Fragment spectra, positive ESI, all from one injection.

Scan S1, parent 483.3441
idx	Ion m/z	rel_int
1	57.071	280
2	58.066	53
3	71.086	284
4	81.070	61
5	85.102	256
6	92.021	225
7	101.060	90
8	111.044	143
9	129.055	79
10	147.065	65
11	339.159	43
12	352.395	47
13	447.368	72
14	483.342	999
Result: Mass differences fit HCl to 447.368. Low-mass fragments fit 129.055 C6H9O3+, 111.044 C6H7O2+, 101.060 C5H9O2+, 85.102 C6H13+, 81.070 C6H9+, 71.086 C5H11+. No formula scored well. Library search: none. Retention time: 546 s.

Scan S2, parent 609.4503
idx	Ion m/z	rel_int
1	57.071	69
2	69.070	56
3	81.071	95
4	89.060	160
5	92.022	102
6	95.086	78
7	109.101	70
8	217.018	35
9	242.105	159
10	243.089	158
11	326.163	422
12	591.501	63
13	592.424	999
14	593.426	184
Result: Low-mass fragments fit 109.101 C8H13+, 95.086 C7H11+, 89.060 C4H9O2+, 81.071 C6H9+, 69.070 C5H9+. No formula scored well. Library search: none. Retention time: 546 s.

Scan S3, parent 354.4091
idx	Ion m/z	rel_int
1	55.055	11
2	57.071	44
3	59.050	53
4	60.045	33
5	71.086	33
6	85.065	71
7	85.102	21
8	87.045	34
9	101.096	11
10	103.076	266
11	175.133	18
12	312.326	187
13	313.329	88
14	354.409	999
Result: Low-mass fragments fit 103.076 C5H11O2+, 87.045 C4H7O2+, 85.102 C6H13+, 85.065 C5H9O+, 71.086 C5H11+. No formula scored well. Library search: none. Retention time: 547 s.

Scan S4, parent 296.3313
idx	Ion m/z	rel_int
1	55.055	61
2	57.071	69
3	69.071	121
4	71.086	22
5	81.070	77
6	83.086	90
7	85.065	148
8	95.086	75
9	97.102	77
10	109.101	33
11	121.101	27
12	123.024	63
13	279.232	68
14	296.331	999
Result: The ion is C20H42N+. A better scan would help confirm this. Retention time: 547 s.
Fragment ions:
- 296.331 C20H42N+ (precursor)
- 109.101 C8H13+
- 97.102 C7H13+
- 95.086 C7H11+
- 83.086 C6H11+
- 81.070 C6H9+
- 71.086 C5H11+
- 69.071 C5H9+
- 57.071 C4H9+
- 55.055 C4H7+

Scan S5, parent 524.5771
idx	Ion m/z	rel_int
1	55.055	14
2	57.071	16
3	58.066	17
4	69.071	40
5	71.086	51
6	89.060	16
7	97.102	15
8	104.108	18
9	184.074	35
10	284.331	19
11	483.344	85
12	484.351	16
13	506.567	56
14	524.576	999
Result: Mass differences fit H2O to 506.567. Low-mass fragments fit 104.108 C5H14NO+, 97.102 C7H13+, 89.060 C4H9O2+, 71.086 C5H11+, 69.071 C5H9+, 55.055 C4H7+. No formula scored well. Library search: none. Retention time: 548 s.

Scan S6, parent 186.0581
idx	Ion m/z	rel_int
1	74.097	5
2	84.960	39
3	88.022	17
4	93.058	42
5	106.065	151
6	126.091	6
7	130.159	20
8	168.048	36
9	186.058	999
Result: Ion formula probably C8H12NO2S+. Retention time: 549 s.
Fragment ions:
- 186.058 C8H12NO2S+ (precursor)
- 168.048 C8H10NOS+ (H2O lost)
- 126.091 C7H12NO+ (COS lost)
- 106.065 C7H8N+ (CH4O2S lost)
- 93.058 C6H7N+•
- 88.022 C3H6NS+ (C5H6O2 lost)

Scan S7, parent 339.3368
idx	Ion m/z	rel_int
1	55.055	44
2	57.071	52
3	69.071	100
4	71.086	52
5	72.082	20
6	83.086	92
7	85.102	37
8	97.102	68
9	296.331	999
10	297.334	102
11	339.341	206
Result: The ion is C21H43N2O+. Retention time: 551 s.

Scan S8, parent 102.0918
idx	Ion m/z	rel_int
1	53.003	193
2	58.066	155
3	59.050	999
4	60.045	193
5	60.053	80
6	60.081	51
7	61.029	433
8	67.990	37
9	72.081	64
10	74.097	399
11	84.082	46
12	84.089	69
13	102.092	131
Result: Ion formula probably C5H12NO+. Retention time: 551 s.
Fragment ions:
- 102.092 C5H12NO+ (precursor)
- 84.082 C5H10N+ (H2O lost)
- 74.097 C4H12N+ (CO lost)
- 72.081 C4H10N+ (CH2O lost)
- 60.081 C3H10N+ (C2H2O lost)
- 60.045 C2H6NO+ (C3H6 lost)
- 59.050 C3H7O+ (C2H5N lost)
- 58.066 C3H8N+ (C2H4O lost)

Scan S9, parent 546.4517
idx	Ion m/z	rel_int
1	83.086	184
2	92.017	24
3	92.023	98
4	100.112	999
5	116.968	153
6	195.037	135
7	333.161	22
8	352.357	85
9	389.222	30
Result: Low-mass fragments fit 100.112 C6H14N+, 83.086 C6H11+. No formula scored well. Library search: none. Retention time: 551 s.

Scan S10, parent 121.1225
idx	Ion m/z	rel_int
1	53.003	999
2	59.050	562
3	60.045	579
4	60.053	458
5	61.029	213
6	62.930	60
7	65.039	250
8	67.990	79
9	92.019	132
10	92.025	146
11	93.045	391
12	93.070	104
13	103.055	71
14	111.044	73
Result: No formula scored well. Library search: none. Retention time: 552 s.

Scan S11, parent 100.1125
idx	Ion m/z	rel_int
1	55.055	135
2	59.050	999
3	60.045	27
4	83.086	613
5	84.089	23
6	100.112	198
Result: The ion is C6H14N+. Much of the strong signal is not assigned to this ion. Retention time: 552 s.

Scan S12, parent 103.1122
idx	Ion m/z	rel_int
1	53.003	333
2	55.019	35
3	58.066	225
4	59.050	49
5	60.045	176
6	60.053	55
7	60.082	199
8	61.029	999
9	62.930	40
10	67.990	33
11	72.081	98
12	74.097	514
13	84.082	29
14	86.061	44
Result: Low-mass fragments fit 74.097 C4H12N+, 72.081 C4H10N+. No formula scored well. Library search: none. Retention time: 552 s.

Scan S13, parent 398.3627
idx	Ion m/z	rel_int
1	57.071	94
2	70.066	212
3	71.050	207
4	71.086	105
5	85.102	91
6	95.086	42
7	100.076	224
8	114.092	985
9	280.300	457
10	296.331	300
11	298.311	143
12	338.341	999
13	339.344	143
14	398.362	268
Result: Likely formula C24H47NO3 ([M+H]+, ion C24H48NO3+). Likely class: Carboxylic acids and derivatives. Retention time: 553 s.
Fragment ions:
- 398.362 C24H48NO3+ (precursor)
- 298.311 C19H40NO+
- 280.300 C19H38N+
- 114.092 C6H12NO+
- 100.076 C5H10NO+
- 95.086 C7H11+
- 85.102 C6H13+
- 71.086 C5H11+
- 71.050 C4H7O+
- 70.066 C4H8N+
- 57.071 C4H9+

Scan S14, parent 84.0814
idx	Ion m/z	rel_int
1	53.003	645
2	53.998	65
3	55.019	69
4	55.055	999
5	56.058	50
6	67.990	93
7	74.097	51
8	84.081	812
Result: Ion formula probably C5H10N+. Retention time: 553 s.
Fragment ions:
- 84.081 C5H10N+ (precursor)
- 55.055 C4H7+ (CH3N lost)

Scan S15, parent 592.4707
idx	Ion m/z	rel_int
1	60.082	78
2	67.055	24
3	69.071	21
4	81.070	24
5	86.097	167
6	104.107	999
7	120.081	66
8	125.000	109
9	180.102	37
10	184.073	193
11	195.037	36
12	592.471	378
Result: Probably LPC O-24:1, C32H66NO6P, as [M+H]+. Retention time: 555 s.
Fragment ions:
- 592.471 C32H67NO6P+ (precursor)
- 184.073 C5H15NO4P+
- 125.000 C2H6O4P+
- 120.081 C8H10N+
- 104.107 C5H14NO+
- 86.097 C5H12N+
- 60.082 C3H10N+

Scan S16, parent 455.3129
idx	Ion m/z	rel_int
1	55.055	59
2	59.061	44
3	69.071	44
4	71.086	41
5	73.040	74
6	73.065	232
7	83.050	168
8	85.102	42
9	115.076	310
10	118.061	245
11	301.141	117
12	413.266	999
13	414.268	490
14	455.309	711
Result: Low-mass fragments fit 115.076 C6H11O2+, 83.050 C5H7O+, 73.065 C4H9O+, 73.040 C2H5N2O+. No formula scored well. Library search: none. Retention time: 555 s.

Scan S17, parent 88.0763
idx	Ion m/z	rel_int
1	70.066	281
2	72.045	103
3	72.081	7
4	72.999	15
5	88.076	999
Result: Likely formula C4H9NO ([M+H]+, ion C4H10NO+). Retention time: 556 s.
Fragment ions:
- 88.076 C4H10NO+ (precursor)
- 72.045 C3H6NO+ (CH4 lost)
- 70.066 C4H8N+ (H2O lost)

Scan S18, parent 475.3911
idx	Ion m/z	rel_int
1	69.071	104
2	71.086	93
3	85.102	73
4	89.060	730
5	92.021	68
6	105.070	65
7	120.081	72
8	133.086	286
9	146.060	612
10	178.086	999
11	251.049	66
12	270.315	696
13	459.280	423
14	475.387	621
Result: Low-mass fragments fit 133.086 C6H13O3+, 120.081 C8H10N+, 105.070 C8H9+, 89.060 C4H9O2+, 85.102 C6H13+, 71.086 C5H11+, 69.071 C5H9+. No formula scored well. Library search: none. Retention time: 556 s.

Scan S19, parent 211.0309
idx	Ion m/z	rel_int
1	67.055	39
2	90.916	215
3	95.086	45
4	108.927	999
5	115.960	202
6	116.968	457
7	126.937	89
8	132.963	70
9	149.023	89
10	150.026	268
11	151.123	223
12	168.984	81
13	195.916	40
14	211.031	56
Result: Likely inorganic or metal-containing ion. Retention time: 557 s.

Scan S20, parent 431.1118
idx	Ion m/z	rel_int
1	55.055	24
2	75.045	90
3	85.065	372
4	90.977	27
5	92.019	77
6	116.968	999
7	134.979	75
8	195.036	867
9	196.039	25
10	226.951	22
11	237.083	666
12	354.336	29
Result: Low-mass fragments fit 85.065 C5H9O+, 75.045 C3H7O2+. No formula scored well. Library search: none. Retention time: 557 s.

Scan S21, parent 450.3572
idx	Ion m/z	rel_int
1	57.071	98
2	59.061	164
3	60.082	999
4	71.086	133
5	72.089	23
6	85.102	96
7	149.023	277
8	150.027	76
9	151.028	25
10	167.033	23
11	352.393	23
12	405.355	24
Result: Ion formula probably C27H48NO4+. This ion alone may not settle the call. Retention time: 559 s.
Fragment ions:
- 149.023 C8H5O3+
- 85.102 C6H13+
- 71.086 C5H11+
- 57.071 C4H9+

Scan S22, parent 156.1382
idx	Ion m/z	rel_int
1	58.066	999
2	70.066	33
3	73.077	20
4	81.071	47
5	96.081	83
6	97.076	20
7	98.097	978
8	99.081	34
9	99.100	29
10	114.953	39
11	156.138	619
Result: Tentatively Triacetonamine, CC1(C)CC(=O)CC(C)(C)N1 (C9H17NO, [M+H]+). Retention time: 560 s.
Candidates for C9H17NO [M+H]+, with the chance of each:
- Triacetonamine, CC1(C)CC(=O)CC(C)(C)N1 66%
- not listed 34%
Fragment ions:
- 156.138 C9H18NO+ (precursor)
- 98.097 C6H12N+ (C3H6O lost)
- 96.081 C6H10N+ (C3H8O lost)
- 81.071 C6H9+ (C3H9NO lost)
- 58.066 C3H8N+ (C6H10O lost)

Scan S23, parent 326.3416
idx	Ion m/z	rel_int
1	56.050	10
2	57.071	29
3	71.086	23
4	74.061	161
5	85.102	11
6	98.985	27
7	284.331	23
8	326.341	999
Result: Likely formula C21H43NO ([M+H]+, ion C21H44NO+). Retention time: 560 s.
Candidates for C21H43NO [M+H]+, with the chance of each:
- N-methyl-N-octadecylacetamide, CCCCCCCCCCCCCCCCCCN(C)C(C)=O 6%
- N-nonadecylacetamide, CCCCCCCCCCCCCCCCCCCNC(C)=O 5%
- not listed 89%
Fragment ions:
- 326.341 C21H44NO+ (precursor)
- 85.102 C6H13+
- 74.061 C3H8NO+
- 71.086 C5H11+
- 57.071 C4H9+
- 56.050 C3H6N+

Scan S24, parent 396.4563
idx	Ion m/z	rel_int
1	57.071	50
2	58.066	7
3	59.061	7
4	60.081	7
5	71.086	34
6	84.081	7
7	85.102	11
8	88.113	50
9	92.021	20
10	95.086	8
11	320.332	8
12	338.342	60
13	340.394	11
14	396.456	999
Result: Likely formula C27H57N ([M+H]+, ion C27H58N+). Likely class: Organonitrogen compounds. A better scan would help confirm this. Retention time: 560 s.
Fragment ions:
- 396.456 C27H58N+ (precursor)
- 340.394 C23H50N+ (C4H8 lost)
- 88.113 C5H14N+
- 85.102 C6H13+
- 71.086 C5H11+
- 60.081 C3H10N+
- 58.066 C3H8N+
- 57.071 C4H9+

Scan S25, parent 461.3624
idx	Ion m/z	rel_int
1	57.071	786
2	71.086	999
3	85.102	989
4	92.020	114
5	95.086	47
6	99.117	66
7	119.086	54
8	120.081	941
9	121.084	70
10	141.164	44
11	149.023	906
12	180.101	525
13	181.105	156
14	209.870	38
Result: Low-mass fragments fit 120.081 C8H10N+, 119.086 C9H11+, 99.117 C7H15+, 85.102 C6H13+, 71.086 C5H11+. No formula scored well. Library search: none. Retention time: 562 s.

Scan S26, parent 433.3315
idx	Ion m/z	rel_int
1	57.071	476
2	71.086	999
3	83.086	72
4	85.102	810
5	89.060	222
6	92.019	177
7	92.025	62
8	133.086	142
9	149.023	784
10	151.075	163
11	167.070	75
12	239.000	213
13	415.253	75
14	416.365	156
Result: Likely formula C27H44O4 ([M+H]+, ion C27H45O4+). Likely class: Benzene and substituted derivatives. Retention time: 562 s.
Candidates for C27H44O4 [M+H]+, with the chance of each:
- CC(C)CCCCCCCOC(=O)c1ccccc1C(=O)OCCCCCCC(C)C 14%
- 2-O-decyl 1-O-nonyl benzene-1,2-dicarboxylate, CCCCCCCCCCOC(=O)c1ccccc1C(=O)OCCCCCCCCC 9%
- not listed 77%
Fragment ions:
- 167.070 C9H11O3+
- 151.075 C9H11O2+
- 149.023 C8H5O3+
- 85.102 C6H13+
- 83.086 C6H11+
- 71.086 C5H11+
- 57.071 C4H9+

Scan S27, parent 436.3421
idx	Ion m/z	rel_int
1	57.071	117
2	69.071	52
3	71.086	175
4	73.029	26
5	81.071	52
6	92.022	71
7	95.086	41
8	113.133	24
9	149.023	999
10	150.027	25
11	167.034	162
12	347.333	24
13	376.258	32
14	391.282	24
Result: Likely formula C26H42O4 ([M+NH4]+, ion C26H46NO4+). Likely class: Benzene and substituted derivatives. Retention time: 563 s.
Candidates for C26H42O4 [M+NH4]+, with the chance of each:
- Dinonyl phthalate, CCCCCCCCCOC(=O)c1ccccc1C(=O)OCCCCCCCCC 11%
- Octyl decyl phthalate, CCCCCCCCCCOC(=O)c1ccccc1C(=O)OCCCCCCCC 5%
- 1-O-heptyl 2-O-undecyl benzene-1,2-dicarboxylate, CCCCCCCCCCCOC(=O)c1ccccc1C(=O)OCCCCCCC 4%
- bis(2-ethylheptyl) benzene-1,2-dicarboxylate, CCCCCC(CC)COC(=O)c1ccccc1C(=O)OCC(CC)CCCCC 3%
- not listed 77%
Fragment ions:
- 167.034 C8H7O4+
- 149.023 C8H5O3+
- 95.086 C7H11+
- 81.071 C6H9+
- 71.086 C5H11+
- 69.071 C5H9+
- 57.071 C4H9+

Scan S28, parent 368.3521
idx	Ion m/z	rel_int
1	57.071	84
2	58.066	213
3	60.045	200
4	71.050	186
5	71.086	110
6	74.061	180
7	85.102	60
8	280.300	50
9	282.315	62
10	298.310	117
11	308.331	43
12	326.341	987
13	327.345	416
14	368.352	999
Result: The ion is C23H46NO2+. Retention time: 564 s.

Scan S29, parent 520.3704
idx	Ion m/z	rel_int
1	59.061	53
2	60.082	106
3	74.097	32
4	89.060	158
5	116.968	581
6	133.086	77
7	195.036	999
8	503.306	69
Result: Low-mass fragments fit 133.086 C6H13O3+, 89.060 C4H9O2+. No formula scored well. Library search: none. Retention time: 565 s.

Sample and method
Organism: Homo sapiens
Mass spectrometer: Q-Exactive MS
Study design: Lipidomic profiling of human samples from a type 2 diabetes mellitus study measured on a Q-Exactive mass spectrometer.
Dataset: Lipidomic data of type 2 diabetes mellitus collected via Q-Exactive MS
Tags: metabolomics
